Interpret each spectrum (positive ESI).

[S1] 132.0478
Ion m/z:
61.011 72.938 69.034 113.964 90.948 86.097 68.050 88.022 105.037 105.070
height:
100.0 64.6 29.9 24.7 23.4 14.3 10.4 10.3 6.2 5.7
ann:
[C2H5S+ (C3H5NO lost)] - [C4H5O+ (CH5NS lost)] - - - [C4H6N+ (CH4OS lost)] [C3H6NS+ (C2H4O lost)] [C4H9OS+ (HCN lost)] -
Result: Tentative composition C5H10NOS+. This spectrum alone may not be enough to confirm it. (p = 0.84). It comes off at 1.7 min.
Possible structures (probability): Methionine, CSCCC(N)C(=O)O as [M+H-H2O]+ (26%); N-(2-sulfanylethyl)prop-2-enamide, C=CC(=O)NCCS as [M+H]+ (3%); none of these (71%)

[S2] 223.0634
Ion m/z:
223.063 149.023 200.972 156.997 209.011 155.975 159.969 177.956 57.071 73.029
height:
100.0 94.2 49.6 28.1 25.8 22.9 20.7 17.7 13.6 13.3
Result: Low-mass fragments fit 73.029 C3H5O2+. It comes off at 1.7 min.

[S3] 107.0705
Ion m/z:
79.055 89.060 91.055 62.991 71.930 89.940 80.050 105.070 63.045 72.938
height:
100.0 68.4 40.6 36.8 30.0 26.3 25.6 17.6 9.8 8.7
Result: Ion formula C4H11O3+; adduct and structure open. Some main peaks are unassigned, so the spectrum may be mixed. It comes off at 2.5 min.

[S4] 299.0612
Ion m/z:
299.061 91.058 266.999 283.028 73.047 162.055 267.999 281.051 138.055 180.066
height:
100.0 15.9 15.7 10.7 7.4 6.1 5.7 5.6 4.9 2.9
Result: Likely iron adduct ion: FeC9H23O5S+. (p = 0.63). It comes off at 1.9 min.

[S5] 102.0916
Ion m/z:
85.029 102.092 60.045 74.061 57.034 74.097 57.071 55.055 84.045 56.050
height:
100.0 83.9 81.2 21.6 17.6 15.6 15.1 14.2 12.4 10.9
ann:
- [C5H12NO+ (precursor)] [C2H6NO+ (C3H6 lost)] [C3H8NO+ (C2H4 lost)] [C3H5O+ (C2H7N lost)] [C4H12N+ (CO lost)] [C4H9+ (CH3NO lost)] [C4H7+ (CH5NO lost)] - [C3H6N+ (C2H6O lost)]
Result: Ion formula C5H12NO+; adduct and structure open. (p = 0.90). It comes off at 2.4 min.

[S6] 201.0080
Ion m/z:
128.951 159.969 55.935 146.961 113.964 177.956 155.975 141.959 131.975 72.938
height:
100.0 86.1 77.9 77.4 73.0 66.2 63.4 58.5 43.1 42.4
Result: Likely inorganic or metal-containing ion. (p = 0.80). It comes off at 2.4 min.

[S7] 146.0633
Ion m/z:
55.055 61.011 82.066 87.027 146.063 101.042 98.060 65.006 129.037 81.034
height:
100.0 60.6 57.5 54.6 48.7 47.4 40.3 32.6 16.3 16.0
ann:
[C4H7+ (C2H5NOS lost)] [C2H5S+ (C4H7NO lost)] [C5H8N+ (CH4OS lost)] [C4H7S+ (C2H5NO lost)] [C6H12NOS+ (precursor)] [C5H9S+ (CH3NO lost)] [C5H8NO+ (CH4S lost)] [CH5OS+ (C5H7N lost)] [C6H9OS+ (NH3 lost)] [C5H5O+ (CH7NS lost)]
Result: Tentatively 5-methylsulfinylpentyl nitrile, C[S+]([O-])CCCCC#N (C6H11NOS, [M+H]+). Class: Sulfoxides. (p = 0.66). It comes off at 2.3 min.
Possible structures for C6H11NOS [M+H]+ (probability): 5-methylsulfinylpentyl nitrile, C[S+]([O-])CCCCC#N (66%); none of these (34%)

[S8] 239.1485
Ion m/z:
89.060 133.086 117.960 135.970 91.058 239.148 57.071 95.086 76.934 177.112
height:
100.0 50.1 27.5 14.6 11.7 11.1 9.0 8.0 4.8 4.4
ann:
[C4H9O2+] [C6H13O3+] - - - [C10H23O6+ (precursor)] [C4H9+] [C7H11+] - [C8H17O4+ (C2H6O2 lost)]
Result: [M+H]+ of C10H22O6; a weak lead is pentaethylene glycol, OCCOCCOCCOCCOCCO or something close to it. (p = 0.58). It comes off at 2.4 min.
Possible structures for C10H22O6 [M+H]+ (probability): pentaethylene glycol, OCCOCCOCCOCCOCCO (45%); none of these (55%)

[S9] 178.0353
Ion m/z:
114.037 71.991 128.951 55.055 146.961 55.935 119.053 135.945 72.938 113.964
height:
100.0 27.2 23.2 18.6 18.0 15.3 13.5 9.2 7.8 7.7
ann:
[C5H8NS+ (*CCCCN=C=S)] [C2H2NS+] - [C4H7+] - - [C5H11OS+ (*CCCC[S+](C)[O-])] - - -
Result: [M+H]+ of C6H11NOS2, probably sulforaphane, C[S+]([O-])CCCCN=C=S. (p = 0.75). It comes off at 1.9 min.
Possible structures for C6H11NOS2 [M+H]+ (probability): sulforaphane, C[S+]([O-])CCCCN=C=S (75%); none of these (25%)

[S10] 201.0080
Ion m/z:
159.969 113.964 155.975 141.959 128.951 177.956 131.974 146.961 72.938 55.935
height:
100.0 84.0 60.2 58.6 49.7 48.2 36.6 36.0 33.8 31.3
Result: Likely inorganic or metal-containing ion. (p = 0.80). It comes off at 2.0 min.

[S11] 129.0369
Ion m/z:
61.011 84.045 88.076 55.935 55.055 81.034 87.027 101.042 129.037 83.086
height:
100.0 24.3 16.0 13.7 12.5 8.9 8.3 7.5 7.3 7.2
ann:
[C2H5S+ (C4H4O lost)] - - - [C4H7+ (C2H2OS lost)] [C5H5O+ (CH4S lost)] [C4H7S+ (C2H2O lost)] [C5H9S+ (CO lost)] [C6H9OS+ (precursor)] -
Result: Ion formula C6H9OS+; adduct and structure open. This scan alone may not settle the call. (p = 0.97). It comes off at 2.0 min.
Possible structures for C6H10O2S [M+H-H2O]+ (probability): 5-methylsulfanylpent-2-enoic acid, CSCCC=CC(=O)O (40%); 5-(methylsulfanylmethyl)oxolan-2-one, CSCC1CCC(=O)O1 (3%); none of these (57%)

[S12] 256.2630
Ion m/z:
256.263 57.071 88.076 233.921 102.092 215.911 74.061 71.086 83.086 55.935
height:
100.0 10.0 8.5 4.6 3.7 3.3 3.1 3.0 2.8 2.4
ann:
[C16H34NO+ (precursor)] [C4H9+] [C4H10NO+] - [C5H12NO+] - [C3H8NO+] [C5H11+] [C6H11+] -
Result: Likely Palmitamide, CCCCCCCCCCCCCCCC(N)=O or a close isomer (C16H33NO, [M+H]+). Class: Fatty Acyls. (p = 0.83). It comes off at 1.8 min.
Possible structures for C16H33NO [M+H]+ (probability): Palmitamide, CCCCCCCCCCCCCCCC(N)=O (41%); none of these (59%)

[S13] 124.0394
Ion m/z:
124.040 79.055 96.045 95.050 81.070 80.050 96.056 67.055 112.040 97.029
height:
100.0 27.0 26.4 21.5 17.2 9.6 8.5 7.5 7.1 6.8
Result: Tentative composition C6H6NO2+. This spectrum alone may not be enough to confirm it. It comes off at 2.5 min.

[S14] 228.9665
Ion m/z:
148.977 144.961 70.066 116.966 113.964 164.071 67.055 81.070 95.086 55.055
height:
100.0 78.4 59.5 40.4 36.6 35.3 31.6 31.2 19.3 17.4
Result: Likely iron adduct ion: FeC6H7NO5+. (p = 0.80). It comes off at 2.0 min.

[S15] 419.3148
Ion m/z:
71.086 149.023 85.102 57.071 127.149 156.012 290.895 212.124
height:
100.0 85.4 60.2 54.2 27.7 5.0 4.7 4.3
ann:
[C5H11+] [C8H5O3+] [C6H13+] [C4H9+] [C9H19+] - - -
Result: Ion C26H43O4+, likely [M+H]+ of C26H42O4; structure open. Class: Benzene and substituted derivatives. (p = 0.97). It comes off at 2.5 min.
Possible structures for C26H42O4 [M+H]+ (probability): Diisononyl phthalate, CC(C)CCCCCCOC(=O)c1ccccc1C(=O)OCCCCCCC(C)C (30%); Bis(3,5,5-trimethylhexyl) phthalate, CC(CCOC(=O)c1ccccc1C(=O)OCCC(C)CC(C)(C)C)CC(C)(C)C (5%); bis(2,4-dimethylheptyl) benzene-1,2-dicarboxylate, CCCC(C)CC(C)COC(=O)c1ccccc1C(=O)OCC(C)CC(C)CCC (3%); none of these (62%)

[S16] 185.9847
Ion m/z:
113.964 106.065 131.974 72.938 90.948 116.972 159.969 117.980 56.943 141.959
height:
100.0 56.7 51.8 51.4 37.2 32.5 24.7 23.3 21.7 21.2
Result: Likely inorganic or metal-containing ion. (p = 0.80). It comes off at 2.3 min.

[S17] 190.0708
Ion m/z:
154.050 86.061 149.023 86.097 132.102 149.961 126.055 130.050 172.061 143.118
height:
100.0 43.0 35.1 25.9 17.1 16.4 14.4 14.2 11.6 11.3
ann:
[C7H8NO3+ (2 H2O lost)] [C4H8NO+] - - - - [C6H8NO2+ (CH2O2 + H2O lost)] [C5H8NO3+ (C2H4O2 lost)] [C7H10NO4+ (H2O lost)] -
Result: Ion C7H12NO5+, likely [M+H]+ of C7H11NO5; structure open. (p = 0.78). It comes off at 1.9 min.

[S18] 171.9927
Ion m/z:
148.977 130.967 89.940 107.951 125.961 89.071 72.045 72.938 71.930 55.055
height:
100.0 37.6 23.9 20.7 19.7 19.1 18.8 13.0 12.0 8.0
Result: Likely inorganic or metal-containing ion. (p = 0.80). It comes off at 2.2 min.

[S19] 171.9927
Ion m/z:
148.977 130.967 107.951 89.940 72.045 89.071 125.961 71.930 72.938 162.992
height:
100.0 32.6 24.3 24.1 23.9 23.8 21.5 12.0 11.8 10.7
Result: Likely inorganic or metal-containing ion. (p = 0.80). It comes off at 1.7 min.

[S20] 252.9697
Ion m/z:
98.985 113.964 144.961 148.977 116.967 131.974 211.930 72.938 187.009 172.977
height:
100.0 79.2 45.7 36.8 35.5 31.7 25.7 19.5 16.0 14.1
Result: Likely inorganic or metal-containing ion. (p = 0.80). It comes off at 2.2 min.

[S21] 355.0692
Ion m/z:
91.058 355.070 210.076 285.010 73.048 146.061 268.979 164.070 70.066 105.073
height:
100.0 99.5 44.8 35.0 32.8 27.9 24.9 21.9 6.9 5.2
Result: Likely siloxane background ion. (p = 0.95). It comes off at 1.9 min.

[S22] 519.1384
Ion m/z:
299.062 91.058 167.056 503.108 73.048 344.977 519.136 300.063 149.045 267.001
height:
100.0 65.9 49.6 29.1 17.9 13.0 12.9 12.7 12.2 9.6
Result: Likely siloxane background ion. (p = 0.95). It comes off at 1.7 min.

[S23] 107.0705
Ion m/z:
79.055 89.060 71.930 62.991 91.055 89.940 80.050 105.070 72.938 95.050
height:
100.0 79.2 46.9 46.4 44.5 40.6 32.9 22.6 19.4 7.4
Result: Ion formula C4H11O3+; adduct and structure open. Some main peaks are unassigned, so the spectrum may be mixed. It comes off at 1.9 min.

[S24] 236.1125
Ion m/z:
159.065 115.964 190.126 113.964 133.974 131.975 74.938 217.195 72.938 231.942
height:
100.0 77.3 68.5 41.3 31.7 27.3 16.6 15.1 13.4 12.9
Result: Ion formula C9H18NO6+; adduct and structure open. This scan alone may not settle the call. Some main peaks are unassigned, so the spectrum may be mixed. It comes off at 2.4 min.

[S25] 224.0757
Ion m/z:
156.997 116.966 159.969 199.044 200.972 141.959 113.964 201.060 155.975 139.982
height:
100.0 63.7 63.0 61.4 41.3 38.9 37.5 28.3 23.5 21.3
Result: Unknown. It comes off at 2.2 min.

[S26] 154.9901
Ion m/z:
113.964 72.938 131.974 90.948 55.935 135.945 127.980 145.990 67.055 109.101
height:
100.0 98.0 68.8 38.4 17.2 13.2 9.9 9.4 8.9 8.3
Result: Likely inorganic or metal-containing ion. (p = 0.80). It comes off at 1.8 min.

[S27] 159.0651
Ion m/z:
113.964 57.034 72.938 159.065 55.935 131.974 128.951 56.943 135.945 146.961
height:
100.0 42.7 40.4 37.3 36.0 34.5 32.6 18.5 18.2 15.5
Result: Ion formula C7H11O4+; adduct and structure open. May be an in-source fragment. Some main peaks are unassigned, so the spectrum may be mixed. It comes off at 1.8 min.

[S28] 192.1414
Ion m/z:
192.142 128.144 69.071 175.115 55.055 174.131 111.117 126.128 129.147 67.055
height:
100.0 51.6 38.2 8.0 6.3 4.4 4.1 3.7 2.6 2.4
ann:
[C9H22NOS+ (precursor)] [C8H18N+ (CH4OS lost)] [C5H9+] [C9H19OS+ (NH3 lost)] [C4H7+] [C9H20NS+ (H2O lost)] [C8H15+ (CH7NOS lost)] [C8H16N+ (CH6OS lost)] - [C5H7+]
Result: [M+H]+ of C9H21NOS; a weak lead is 8-aminooctyl-methyl-oxidosulfanium, C[S+]([O-])CCCCCCCCN or something close to it. (p = 0.50). It comes off at 2.1 min.
Possible structures for C9H21NOS [M+H]+ (probability): 8-aminooctyl-methyl-oxidosulfanium, C[S+]([O-])CCCCCCCCN (45%); none of these (55%)

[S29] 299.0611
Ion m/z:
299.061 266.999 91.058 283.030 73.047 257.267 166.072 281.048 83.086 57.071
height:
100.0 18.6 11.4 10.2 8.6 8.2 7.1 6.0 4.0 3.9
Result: Likely iron adduct ion: FeC9H23O5S+. (p = 0.63). It comes off at 2.4 min.

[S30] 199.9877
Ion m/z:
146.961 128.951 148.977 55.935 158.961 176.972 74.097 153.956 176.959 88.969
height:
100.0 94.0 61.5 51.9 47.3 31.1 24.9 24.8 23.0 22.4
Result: Likely inorganic or metal-containing ion. (p = 0.80). It comes off at 1.8 min.

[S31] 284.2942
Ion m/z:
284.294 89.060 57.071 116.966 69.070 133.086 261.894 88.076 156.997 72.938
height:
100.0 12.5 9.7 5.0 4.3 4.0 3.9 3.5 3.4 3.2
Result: Ion formula C18H38NO+; adduct and structure open. It comes off at 2.4 min.

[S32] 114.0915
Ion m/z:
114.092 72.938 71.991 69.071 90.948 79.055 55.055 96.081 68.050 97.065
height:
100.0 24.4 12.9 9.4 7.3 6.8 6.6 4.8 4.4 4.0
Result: Ion formula C6H12NO+; adduct and structure open. It comes off at 1.8 min.

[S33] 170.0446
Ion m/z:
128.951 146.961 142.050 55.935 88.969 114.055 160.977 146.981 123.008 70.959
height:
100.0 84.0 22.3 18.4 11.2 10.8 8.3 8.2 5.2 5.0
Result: Ion formula C7H8NO4+; adduct and structure open. Some main peaks are unassigned, so the spectrum may be mixed. It comes off at 1.9 min.

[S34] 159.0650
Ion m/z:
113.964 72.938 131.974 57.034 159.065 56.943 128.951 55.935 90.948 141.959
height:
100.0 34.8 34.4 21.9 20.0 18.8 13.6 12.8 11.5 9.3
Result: Ion formula C7H11O4+; adduct and structure open. May be an in-source fragment. Some main peaks are unassigned, so the spectrum may be mixed. It comes off at 2.2 min.

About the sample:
Run type: pooled QC
Dataset: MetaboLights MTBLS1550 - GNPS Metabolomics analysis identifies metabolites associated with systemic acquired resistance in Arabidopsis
